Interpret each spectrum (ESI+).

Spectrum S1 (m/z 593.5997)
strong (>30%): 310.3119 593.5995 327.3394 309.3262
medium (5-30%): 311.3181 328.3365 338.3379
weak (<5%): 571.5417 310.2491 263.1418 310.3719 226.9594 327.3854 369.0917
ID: [M+H]+ of C38H76N2O2; a weak lead is CCCCCCCCCCCCCCCCCC(=O)NCCNC(=O)CCCCCCCCCCCCCCCCC or something close to it. This scan alone may not settle the call. Estimated probability 0.58. It comes off at 584 s.
Annotated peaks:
593.5995: C38H77N2O2+ precursor
310.3119: C20H40NO+
309.3262: C20H41N2+
Candidates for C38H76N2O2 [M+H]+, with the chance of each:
CCCCCCCCCCCCCCCCCC(=O)NCCNC(=O)CCCCCCCCCCCCCCCCC (0.58)
none of these (0.42)

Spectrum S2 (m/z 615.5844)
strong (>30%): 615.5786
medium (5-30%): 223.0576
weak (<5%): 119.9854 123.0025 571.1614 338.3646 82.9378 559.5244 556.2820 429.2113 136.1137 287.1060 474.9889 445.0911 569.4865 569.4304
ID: Composition C38H76N2NaO2+; not identified further. Another ion of the same compound would help confirm this. It comes off at 585 s.

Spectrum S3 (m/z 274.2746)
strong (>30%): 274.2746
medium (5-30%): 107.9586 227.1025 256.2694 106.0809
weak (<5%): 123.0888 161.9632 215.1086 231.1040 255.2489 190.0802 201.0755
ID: Tentative composition C16H36NO2+. It comes off at 589 s.

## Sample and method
Study organism: Homo sapiens
MS platform: maXis
Material: culture supernatant
Method: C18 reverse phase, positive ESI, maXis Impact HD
Setting: aerobic
Strain: Micrococcus luteus SK58
Medium: tryptic soy broth
Extract: SPE, 100% methanol elution
Dataset: HMP cultures full set
Repository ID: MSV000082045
